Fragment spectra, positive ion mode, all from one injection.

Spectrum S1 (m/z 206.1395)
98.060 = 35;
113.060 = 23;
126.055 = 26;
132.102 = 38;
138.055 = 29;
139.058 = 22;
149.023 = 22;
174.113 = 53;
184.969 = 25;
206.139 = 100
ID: Likely formula C9H19NO4 ([M+H]+, ion C9H20NO4+). (p = 0.84). Eluted at 1.4 min.
Peaks: 98.060 C5H8NO+; 113.060 C6H9O2+; 126.055 C6H8NO2+; 132.102 C6H14NO2+; 174.113 C8H16NO3+; 206.139 C9H20NO4+ precursor

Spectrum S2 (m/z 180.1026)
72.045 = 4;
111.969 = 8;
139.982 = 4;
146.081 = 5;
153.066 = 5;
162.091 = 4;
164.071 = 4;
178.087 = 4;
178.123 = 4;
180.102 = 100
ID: Likely formula C10H13NO2 ([M+H]+, ion C10H14NO2+). (p = 0.77). Eluted at 1.4 min.
Peaks: 72.045 C3H6NO+; 162.091 C10H12NO+; 164.071 C9H10NO2+; 180.102 C10H14NO2+ precursor

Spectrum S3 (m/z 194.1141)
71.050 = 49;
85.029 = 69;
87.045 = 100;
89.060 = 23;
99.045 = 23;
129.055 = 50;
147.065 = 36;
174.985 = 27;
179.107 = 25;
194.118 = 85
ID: Formula candidates: C6H16N3O4+ (62% of fragment height). If right, neutral C6H15N3O4, [M+H]+. Under C6H16N3O4+: assigned ions: 99.045 C5H7O2+, 89.060 C4H9O2+, 87.045 C4H7O2+, 85.029 C4H5O2+, 71.050 C4H7O+. Eluted at 1.4 min.

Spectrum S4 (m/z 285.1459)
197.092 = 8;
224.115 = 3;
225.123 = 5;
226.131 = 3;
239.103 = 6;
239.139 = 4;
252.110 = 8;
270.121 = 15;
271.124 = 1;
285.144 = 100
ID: Likely Palythene, CC=CNC1=C(OC)C(=NCC(=O)O)CC(O)(CO)C1 (C13H20N2O5, [M+H]+). Likely class: Carboxylic acids and derivatives. (p = 0.74). Eluted at 1.4 min.
Peaks: 197.092 C9H13N2O3+; 224.115 C11H16N2O3+•; 225.123 C11H17N2O3+; 226.131 C11H18N2O3+•; 239.103 C11H15N2O4+; 239.139 C12H19N2O3+; 252.110 C12H16N2O4+•; 270.121 C12H18N2O5+•; 285.144 C13H21N2O5+ precursor
Structure candidates for C13H20N2O5 [M+H]+, most likely first: Palythene, CC=CNC1=C(OC)C(=NCC(=O)O)CC(O)(CO)C1 74%; something else 26%

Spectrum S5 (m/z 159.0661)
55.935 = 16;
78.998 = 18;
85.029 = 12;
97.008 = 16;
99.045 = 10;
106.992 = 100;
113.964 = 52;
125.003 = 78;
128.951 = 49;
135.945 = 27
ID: Best ion formula, uncertain: C7H11O4+. This ion alone may not settle the call. Some main peaks are unassigned, so the spectrum may be mixed. Eluted at 1.4 min.

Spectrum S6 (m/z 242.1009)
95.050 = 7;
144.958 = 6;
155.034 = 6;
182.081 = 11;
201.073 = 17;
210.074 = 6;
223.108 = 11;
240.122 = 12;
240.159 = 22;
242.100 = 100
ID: Likely formula C9H17NO5 ([M+Na]+, ion C9H17NNaO5+). This ion alone may not settle the call. (p = 0.82). Eluted at 1.4 min.
Peaks: 95.050 C6H7O+; 155.034 C7H7O4+; 182.081 C9H12NO3+; 201.073 C7H14NaO5+; 210.074 C8H13NNaO4+; 242.100 C9H17NNaO5+ precursor

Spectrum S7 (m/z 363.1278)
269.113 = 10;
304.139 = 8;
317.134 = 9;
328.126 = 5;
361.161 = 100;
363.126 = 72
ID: Composition C13H24NaO10+; not identified further. This ion alone may not settle the call. Eluted at 1.5 min.

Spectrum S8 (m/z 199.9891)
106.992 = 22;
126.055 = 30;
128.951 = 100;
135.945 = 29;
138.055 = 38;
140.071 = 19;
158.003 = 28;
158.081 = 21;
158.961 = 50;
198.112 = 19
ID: Reads as iron adduct ion (FeC5H8N2O3+). (p = 0.94). Eluted at 1.5 min.

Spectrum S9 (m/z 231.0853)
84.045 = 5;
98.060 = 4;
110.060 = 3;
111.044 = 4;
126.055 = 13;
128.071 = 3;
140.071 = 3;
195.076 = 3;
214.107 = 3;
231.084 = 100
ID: Low-mass fragments fit 110.060 C6H8NO+, 98.060 C5H8NO+, 84.045 C4H6NO+. Commonly read as 84.045 (glutamate or glutamine fragment), though other structures fit. Eluted at 1.5 min.

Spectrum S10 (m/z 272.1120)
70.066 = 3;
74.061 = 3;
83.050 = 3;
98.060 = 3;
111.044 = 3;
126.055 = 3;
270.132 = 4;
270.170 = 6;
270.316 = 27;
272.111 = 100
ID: Composition C10H19NNaO6+; not identified further. This ion alone may not settle the call. Eluted at 1.5 min.

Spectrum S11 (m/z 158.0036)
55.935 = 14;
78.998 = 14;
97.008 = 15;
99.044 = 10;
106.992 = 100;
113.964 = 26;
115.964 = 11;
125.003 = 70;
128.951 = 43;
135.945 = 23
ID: Unknown. Eluted at 1.5 min.

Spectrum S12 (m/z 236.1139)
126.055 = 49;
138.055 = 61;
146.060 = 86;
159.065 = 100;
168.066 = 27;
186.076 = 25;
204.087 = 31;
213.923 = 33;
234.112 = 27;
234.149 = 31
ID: Likely formula C9H17NO6 ([M+H]+, ion C9H18NO6+). Likely class: Organooxygen compounds. (p = 0.85). Eluted at 1.5 min.
Peaks: 126.055 C6H8NO2+; 138.055 C7H8NO2+; 146.060 C9H8NO+; 159.065 C7H11O4+; 168.066 C8H10NO3+; 186.076 C8H12NO4+; 204.087 C8H14NO5+
Structure candidates for C9H17NO6 [M+H]+, most likely first: COC1C(O)C(CO)OC(O)C1NC(C)=O 18%; Methyl 2-acetamido-2-deoxy-glucopyranoside, COC1OC(CO)C(O)C(O)C1NC(C)=O 7%; COC1OC(CO)C(O)C(NC(C)=O)C1O 5%; something else 70%

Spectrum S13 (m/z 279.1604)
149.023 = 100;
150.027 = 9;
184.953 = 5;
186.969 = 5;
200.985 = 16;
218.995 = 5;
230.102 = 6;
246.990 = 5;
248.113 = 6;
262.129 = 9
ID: Likely formula C16H22O4 ([M+H]+, ion C16H23O4+). Likely class: Benzene and substituted derivatives. (p = 0.89). Eluted at 1.5 min.
Peaks: 149.023 C8H5O3+
Structure candidates for C16H22O4 [M+H]+, most likely first: Dibutyl phthalate, CCCCOC(=O)c1ccccc1C(=O)OCCCC 32%; Diisobutyl phthalate, CC(C)COC(=O)c1ccccc1C(=O)OCC(C)C 6%; something else 62%

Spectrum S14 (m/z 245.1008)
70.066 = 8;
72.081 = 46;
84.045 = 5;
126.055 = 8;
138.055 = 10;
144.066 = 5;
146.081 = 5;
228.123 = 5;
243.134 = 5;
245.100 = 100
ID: Low-mass fragments fit 84.045 C4H6NO+, 72.081 C4H10N+, 70.066 C4H8N+. Commonly read as 70.066 (proline immonium), though other structures fit. Eluted at 1.5 min.

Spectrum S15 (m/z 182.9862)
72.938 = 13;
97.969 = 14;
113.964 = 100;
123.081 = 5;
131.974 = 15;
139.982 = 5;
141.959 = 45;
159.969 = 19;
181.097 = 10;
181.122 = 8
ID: Likely inorganic or metal-containing ion. (p = 0.80). Eluted at 1.5 min.

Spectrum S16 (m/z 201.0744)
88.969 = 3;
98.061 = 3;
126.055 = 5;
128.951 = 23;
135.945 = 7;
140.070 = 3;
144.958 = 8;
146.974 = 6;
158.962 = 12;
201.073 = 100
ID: Composition C7H14NaO5+; not identified further. This ion alone may not settle the call. Eluted at 1.5 min.

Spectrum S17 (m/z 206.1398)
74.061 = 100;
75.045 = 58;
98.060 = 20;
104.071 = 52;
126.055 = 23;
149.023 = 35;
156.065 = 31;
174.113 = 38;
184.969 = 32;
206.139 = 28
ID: Likely formula C9H19NO4 ([M+H]+, ion C9H20NO4+). (p = 0.85). Eluted at 1.5 min.
Peaks: 74.061 C3H8NO+; 75.045 C3H7O2+; 98.060 C5H8NO+; 104.071 C4H10NO2+; 126.055 C6H8NO2+; 174.113 C8H16NO3+; 206.139 C9H20NO4+ precursor

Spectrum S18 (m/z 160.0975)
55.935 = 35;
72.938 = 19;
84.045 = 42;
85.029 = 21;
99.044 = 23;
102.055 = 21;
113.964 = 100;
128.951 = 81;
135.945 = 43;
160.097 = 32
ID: Best ion formula, uncertain: C7H14NO3+. This scan alone may not settle the call. Some main peaks are unassigned, so the spectrum may be mixed. Eluted at 1.5 min.

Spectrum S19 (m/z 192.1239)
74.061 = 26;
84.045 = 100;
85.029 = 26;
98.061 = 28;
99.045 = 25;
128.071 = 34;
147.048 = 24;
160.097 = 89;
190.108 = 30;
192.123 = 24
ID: Likely formula C8H17NO4 ([M+H]+, ion C8H18NO4+). Likely class: Organooxygen compounds. (p = 0.90). Eluted at 1.5 min.
Peaks: 74.061 C3H8NO+; 84.045 C4H6NO+; 85.029 C4H5O2+; 98.061 C5H8NO+; 99.045 C5H7O2+; 128.071 C6H10NO2+; 160.097 C7H14NO3+; 192.123 C8H18NO4+ precursor

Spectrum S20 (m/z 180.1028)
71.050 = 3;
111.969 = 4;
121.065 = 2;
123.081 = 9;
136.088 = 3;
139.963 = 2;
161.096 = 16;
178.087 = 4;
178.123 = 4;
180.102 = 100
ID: Likely formula C10H13NO2 ([M+H]+, ion C10H14NO2+). Eluted at 1.5 min.

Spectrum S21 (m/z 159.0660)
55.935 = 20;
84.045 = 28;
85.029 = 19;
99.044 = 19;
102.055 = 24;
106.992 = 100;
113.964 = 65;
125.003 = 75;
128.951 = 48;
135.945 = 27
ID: Best ion formula, uncertain: C7H11O4+. This ion alone may not settle the call. Some main peaks are unassigned, so the spectrum may be mixed. Eluted at 1.5 min.

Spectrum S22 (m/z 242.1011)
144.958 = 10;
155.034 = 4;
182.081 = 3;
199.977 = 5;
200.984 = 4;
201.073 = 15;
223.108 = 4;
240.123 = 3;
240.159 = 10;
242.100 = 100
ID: Composition C9H17NNaO5+; not identified further. This ion alone may not settle the call. Eluted at 1.5 min.

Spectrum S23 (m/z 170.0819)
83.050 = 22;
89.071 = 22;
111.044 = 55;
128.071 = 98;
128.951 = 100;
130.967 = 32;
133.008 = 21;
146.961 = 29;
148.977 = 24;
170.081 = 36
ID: Composition C8H12NO3+; not identified further. May be an in-source fragment. Eluted at 1.6 min.

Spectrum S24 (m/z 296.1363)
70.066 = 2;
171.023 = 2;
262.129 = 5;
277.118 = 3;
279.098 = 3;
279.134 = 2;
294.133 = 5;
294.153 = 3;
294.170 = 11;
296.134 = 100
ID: Low-mass fragments fit 70.066 C4H8N+. Commonly read as 70.066 (proline immonium), though other structures fit. Eluted at 1.7 min.

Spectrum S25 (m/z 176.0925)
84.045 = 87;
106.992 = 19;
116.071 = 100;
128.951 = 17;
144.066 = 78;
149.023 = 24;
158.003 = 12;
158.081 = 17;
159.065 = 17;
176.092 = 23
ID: Tentatively dimethyl 2-aminopentanedioate, COC(=O)CCC(N)C(=O)OC (C7H13NO4, [M+H]+). (p = 0.54). Eluted at 1.7 min.
Peaks: 84.045 C4H6NO+; 116.071 C5H10NO2+; 144.066 C6H10NO3+; 158.081 C7H12NO3+; 159.065 C7H11O4+; 176.092 C7H14NO4+ precursor
Structure candidates for C7H13NO4 [M+H]+, most likely first: dimethyl 2-aminopentanedioate, COC(=O)CCC(N)C(=O)OC 54%; something else 46%

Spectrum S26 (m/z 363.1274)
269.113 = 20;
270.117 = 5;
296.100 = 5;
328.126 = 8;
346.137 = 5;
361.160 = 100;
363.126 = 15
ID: Best ion formula, uncertain: C13H24NaO10+. This ion alone may not settle the call. Some main peaks are unassigned, so the spectrum may be mixed. Eluted at 1.7 min.

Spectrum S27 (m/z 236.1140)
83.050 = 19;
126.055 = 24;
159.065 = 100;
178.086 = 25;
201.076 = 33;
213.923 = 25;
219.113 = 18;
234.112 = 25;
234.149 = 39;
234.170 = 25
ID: Best ion formula, uncertain: C9H18NO6+. (p = 0.85). Eluted at 1.7 min.
Peaks: 83.050 C5H7O+; 126.055 C6H8NO2+; 159.065 C7H11O4+; 201.076 C9H13O5+
Structure candidates for C9H14O6 [M+NH4]+, most likely first: triacetin, CC(=O)OCC(COC(C)=O)OC(C)=O 19%; something else 81%

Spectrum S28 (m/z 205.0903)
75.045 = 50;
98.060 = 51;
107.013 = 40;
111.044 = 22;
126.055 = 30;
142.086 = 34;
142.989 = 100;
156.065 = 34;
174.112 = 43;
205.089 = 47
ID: Low-mass fragments fit 75.045 C3H7O2+. Eluted at 1.7 min.

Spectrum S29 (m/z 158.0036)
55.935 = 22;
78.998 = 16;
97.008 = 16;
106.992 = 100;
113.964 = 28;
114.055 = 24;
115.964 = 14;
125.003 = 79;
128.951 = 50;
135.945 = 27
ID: Likely inorganic or metal-containing ion. This scan alone may not settle the call. (p = 0.78). Eluted at 1.7 min.

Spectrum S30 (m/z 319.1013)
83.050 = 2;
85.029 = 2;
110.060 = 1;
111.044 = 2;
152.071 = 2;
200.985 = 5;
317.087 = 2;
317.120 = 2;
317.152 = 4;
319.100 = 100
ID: Composition C11H20NaO9+; not identified further. This ion alone may not settle the call. Eluted at 1.7 min.

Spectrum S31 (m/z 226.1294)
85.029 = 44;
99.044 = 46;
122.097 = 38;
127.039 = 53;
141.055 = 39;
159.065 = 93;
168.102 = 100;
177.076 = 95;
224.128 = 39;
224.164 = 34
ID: Likely formula C8H16O6 ([M+NH4]+, ion C8H20NO6+). Likely class: Organooxygen compounds. (p = 0.97). Eluted at 1.7 min.
Peaks: 85.029 C4H5O2+; 99.044 C5H7O2+; 127.039 C6H7O3+; 141.055 C7H9O3+; 159.065 C7H11O4+; 177.076 C7H13O5+

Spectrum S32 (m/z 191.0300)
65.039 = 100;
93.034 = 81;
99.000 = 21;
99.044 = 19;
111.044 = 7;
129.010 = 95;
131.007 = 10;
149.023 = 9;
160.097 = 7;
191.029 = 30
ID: Formula candidates: C7H12O2PS+ (64% of fragment height). Low-mass fragments fit 99.044 C5H7O2+, 93.034 C6H5O+, 65.039 C5H5+. Eluted at 1.7 min.

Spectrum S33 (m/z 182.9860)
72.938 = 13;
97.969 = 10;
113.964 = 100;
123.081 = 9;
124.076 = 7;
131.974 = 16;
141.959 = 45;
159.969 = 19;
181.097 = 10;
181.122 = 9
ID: Likely inorganic or metal-containing ion. (p = 0.80). Eluted at 1.7 min.

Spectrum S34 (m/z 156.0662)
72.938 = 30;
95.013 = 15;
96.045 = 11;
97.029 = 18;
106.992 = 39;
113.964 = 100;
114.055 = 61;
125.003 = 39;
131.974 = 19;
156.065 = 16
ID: Composition C7H10NO3+; not identified further. May be an in-source fragment. Some main peaks are unassigned, so the spectrum may be mixed. Eluted at 1.7 min.

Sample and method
Listed for the study as a whole: Synechococcus, environmental samples
MS platform: Q Exactive HF-X
Preparation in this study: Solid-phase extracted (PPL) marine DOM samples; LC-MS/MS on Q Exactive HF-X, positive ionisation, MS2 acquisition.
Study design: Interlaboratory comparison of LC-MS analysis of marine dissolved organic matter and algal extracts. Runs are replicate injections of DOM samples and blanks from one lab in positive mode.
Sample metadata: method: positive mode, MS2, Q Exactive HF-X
Title: DOM Interlab-LCMS 2021 - lab 18
Tags: DOM, Interlab LCMS
